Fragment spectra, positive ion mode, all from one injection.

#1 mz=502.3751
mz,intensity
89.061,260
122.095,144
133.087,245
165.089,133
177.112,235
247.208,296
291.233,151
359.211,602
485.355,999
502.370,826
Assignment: Fragments with one fitting formula: 133.087 C6H13O3+, 89.061 C4H9O2+. Possible markers: 133.087 (polyethylene glycol unit), 89.061 (polyethylene glycol unit). It comes off at 7.7 min.

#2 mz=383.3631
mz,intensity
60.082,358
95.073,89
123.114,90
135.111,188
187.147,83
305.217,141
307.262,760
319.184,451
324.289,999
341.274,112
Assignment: Ion formula probably C23H47N2O2+. Some main peaks are unassigned, so the spectrum may be mixed. It comes off at 7.7 min.

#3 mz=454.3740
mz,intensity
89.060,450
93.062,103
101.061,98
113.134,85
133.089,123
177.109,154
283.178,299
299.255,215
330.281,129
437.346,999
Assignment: [M+NH4]+ of C23H48O7; a weak lead is CCCCCCCCCCCOCCOCCOCCOCCOCCOCCO or something close to it. Class: Organooxygen compounds. A better scan would help confirm this. It comes off at 7.7 min.
Candidates for C23H48O7 [M+NH4]+, with the chance of each: 61% CCCCCCCCCCCOCCOCCOCCOCCOCCOCCO; 39% something else
Peaks: 89.060 C4H9O2+; 101.061 C5H9O2+; 113.134 C8H17+; 437.346 C23H49O7+ (loss of NH3)

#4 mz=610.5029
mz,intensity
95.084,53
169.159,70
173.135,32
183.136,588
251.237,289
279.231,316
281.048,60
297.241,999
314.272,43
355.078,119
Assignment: Ion formula probably C36H68NO6+. It comes off at 7.7 min.
Peaks: 169.159 C11H21O+; 251.237 C17H31O+; 279.231 C18H31O2+; 297.241 C18H33O3+

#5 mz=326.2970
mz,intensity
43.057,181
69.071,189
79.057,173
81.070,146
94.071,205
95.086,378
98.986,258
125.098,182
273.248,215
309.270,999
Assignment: Ion formula probably C20H38NO2+. What was isolated is the M+2 isotope of that ion. It comes off at 7.7 min.

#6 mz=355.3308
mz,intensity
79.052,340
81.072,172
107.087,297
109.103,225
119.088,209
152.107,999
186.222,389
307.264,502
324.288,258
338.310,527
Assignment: Losses from the precursor: CH5N to 324.288. It comes off at 7.7 min.

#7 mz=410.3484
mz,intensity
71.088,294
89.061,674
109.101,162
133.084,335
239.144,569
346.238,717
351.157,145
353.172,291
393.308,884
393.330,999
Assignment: The ion is C21H48NO6+. A better scan would help confirm this. Some main peaks are unassigned, so the spectrum may be mixed. It comes off at 7.7 min.

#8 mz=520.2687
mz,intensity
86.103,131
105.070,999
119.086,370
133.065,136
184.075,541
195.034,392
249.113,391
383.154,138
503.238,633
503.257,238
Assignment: Fragments with one fitting formula: 119.086 C9H11+, 105.070 C8H9+. It comes off at 7.7 min.

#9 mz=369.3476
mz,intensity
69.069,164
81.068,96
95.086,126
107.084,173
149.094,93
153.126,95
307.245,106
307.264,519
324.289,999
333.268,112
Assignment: The ion is C22H45N2O2+. A better scan would help confirm this. It comes off at 7.7 min.
Peaks: 69.069 C5H9+; 95.086 C7H11+; 324.289 C20H38NO2+ (loss of C2H7N)

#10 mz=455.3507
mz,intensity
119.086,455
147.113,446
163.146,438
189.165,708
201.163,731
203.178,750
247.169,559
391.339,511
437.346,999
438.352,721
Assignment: The ion is C30H47O3+. It comes off at 7.7 min.

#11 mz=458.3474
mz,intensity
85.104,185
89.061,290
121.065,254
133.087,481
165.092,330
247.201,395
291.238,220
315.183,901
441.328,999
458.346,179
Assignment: The ion is C25H48NO6+. A better scan would help confirm this. It comes off at 7.7 min.

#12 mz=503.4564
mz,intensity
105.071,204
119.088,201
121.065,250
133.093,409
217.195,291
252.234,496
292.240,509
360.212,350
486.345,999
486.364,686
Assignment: Ion formula probably C32H59N2O2+. Another ion of the same compound would help confirm this. It comes off at 7.7 min.

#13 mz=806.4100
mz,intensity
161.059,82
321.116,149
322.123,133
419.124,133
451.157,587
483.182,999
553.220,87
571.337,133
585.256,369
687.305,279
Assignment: Ion formula probably C45H60NO12+. It comes off at 7.7 min.
Peaks: 321.116 C13H21O9+; 322.123 C23H16NO+; 483.182 C30H27O6+; 571.337 C29H49NO10+•; 585.256 C31H39NO10+•; 687.305 C39H45NO10+•

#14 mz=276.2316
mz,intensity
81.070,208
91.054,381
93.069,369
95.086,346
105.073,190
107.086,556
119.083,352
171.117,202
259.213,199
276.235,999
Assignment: Formula candidates: C18H30NO+, score 0.65. Under C18H30NO+: main product ions: 107.086 C8H11+, 95.086 C7H11+, 93.069 C7H9+, 91.054 C7H7+, 81.070 C6H9+. It comes off at 7.7 min.

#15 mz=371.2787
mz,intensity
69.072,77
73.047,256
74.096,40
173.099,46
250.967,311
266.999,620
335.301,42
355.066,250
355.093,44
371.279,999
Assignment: Reads as siloxane background ion. It comes off at 7.7 min.

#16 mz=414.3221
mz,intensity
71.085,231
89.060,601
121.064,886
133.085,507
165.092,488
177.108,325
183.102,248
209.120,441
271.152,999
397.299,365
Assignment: The ion is C23H44NO5+. It comes off at 7.8 min.

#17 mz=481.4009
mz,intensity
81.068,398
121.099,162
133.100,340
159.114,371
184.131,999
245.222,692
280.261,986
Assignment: The ion is C28H53N2O4+. A better scan would help confirm this. It comes off at 7.8 min.

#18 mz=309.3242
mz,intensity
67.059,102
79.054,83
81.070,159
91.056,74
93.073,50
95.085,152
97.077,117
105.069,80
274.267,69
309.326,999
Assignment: Fragments with one fitting formula: 97.077 C5H9N2+, 81.070 C6H9+, 79.054 C6H7+. Formula candidates: C20H41N2+, score 0.10. It comes off at 7.8 min.

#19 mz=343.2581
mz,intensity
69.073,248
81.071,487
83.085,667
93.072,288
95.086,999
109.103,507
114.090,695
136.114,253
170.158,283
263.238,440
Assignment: Fragments with one fitting formula: 95.086 C7H11+, 83.085 C6H11+, 81.071 C6H9+. It comes off at 7.8 min.

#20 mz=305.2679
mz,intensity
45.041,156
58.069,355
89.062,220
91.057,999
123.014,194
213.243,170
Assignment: Ion formula probably C17H37O4+. Another ion of the same compound would help confirm this. It comes off at 7.8 min.

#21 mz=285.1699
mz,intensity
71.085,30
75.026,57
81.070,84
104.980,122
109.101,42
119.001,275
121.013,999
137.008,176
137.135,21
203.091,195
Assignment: Formula candidates: C15H25O5+, score 0.50. Top candidate: [M+H]+ of C15H24O5. Under C15H25O5+: assigned ions: 203.091 C9H15O5+, 121.013 C3H5O5+, 109.101 C8H13+, 81.070 C6H9+. It comes off at 7.8 min.

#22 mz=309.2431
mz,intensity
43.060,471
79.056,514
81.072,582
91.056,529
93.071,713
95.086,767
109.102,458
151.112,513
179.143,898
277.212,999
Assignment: The ion is C19H33O3+. A better scan would help confirm this. It comes off at 7.8 min.

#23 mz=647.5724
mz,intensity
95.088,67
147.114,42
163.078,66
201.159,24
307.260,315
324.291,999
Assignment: Ion formula probably C40H75N2O4+. It comes off at 7.8 min.
Peaks: 307.260 C15H35N2O4+; 324.291 C20H38NO2+

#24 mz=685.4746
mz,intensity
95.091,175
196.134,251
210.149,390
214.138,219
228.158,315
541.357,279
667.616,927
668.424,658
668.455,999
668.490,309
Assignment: The ion is C35H65N4O9+. It comes off at 7.8 min.

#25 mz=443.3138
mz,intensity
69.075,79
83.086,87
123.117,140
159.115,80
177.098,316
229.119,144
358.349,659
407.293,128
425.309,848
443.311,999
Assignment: Losses from the precursor: 2 H2O to 407.293. Fragments with one fitting formula: 123.117 C9H15+, 83.086 C6H11+. It comes off at 7.8 min.

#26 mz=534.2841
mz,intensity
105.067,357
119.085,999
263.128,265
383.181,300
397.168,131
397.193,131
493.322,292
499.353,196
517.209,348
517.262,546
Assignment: Ion formula probably C32H40NO6+. Another ion of the same compound would help confirm this. It comes off at 7.8 min.
Peaks: 119.085 C9H11+; 263.128 C15H19O4+; 397.168 C23H25O6+ (loss of C9H15N); 517.262 C32H37O6+ (loss of NH3)

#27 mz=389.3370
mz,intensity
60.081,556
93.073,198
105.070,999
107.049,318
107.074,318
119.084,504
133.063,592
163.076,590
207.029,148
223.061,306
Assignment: Fragments with one fitting formula: 105.070 C8H9+, 60.081 C3H10N+. It comes off at 7.9 min.

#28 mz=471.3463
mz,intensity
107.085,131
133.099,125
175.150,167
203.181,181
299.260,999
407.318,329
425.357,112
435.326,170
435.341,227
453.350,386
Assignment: Ion formula probably C30H47O4+. A better scan would help confirm this. It comes off at 7.9 min.

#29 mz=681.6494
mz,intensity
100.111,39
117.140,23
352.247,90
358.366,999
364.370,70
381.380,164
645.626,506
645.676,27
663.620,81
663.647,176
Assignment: Ion formula probably C42H85N2O4+. It comes off at 7.9 min.
Candidates for C42H84N2O4 [M+H]+, with the chance of each: 43% CCCCCCC(O)CCCCCCCCCCC(=O)NCCCCCCNC(=O)CCCCCCCCCCC(O)CCCCCC; 57% something else
Peaks: 358.366 C22H48NO2+; 645.626 C42H81N2O2+ (loss of 2 H2O)

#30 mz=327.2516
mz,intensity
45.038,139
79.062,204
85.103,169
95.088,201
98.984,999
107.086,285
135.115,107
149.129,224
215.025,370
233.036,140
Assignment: Ion formula probably C19H35O4+. The call may need more than this one scan. Some main peaks are unassigned, so the spectrum may be mixed. It comes off at 7.9 min.

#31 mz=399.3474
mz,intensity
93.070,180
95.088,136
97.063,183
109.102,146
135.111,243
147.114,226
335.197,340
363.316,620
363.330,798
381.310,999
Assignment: Ion formula probably C24H47O4+. Some main peaks are unassigned, so the spectrum may be mixed. It comes off at 7.9 min.

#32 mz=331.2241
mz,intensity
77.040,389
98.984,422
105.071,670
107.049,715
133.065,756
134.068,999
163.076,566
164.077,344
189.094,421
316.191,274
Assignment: Fragments with one fitting formula: 77.040 C6H5+. It comes off at 7.9 min.

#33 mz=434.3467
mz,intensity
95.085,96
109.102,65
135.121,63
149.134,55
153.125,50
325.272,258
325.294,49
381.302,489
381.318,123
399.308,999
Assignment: The ion is C23H48NO6+. A better scan would help confirm this. It comes off at 7.9 min.

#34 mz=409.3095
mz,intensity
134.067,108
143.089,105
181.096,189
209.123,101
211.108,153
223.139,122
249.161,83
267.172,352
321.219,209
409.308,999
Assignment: Ion formula probably C28H41O2+. It comes off at 7.9 min.

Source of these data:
Source given for the study: unidentified soil organisms
Mass spectrometer: TripleTOF 5600
Material: soil
Method: positive mode, TripleTOF 5600
Dataset: Nitrogen deposition soil samples
Repository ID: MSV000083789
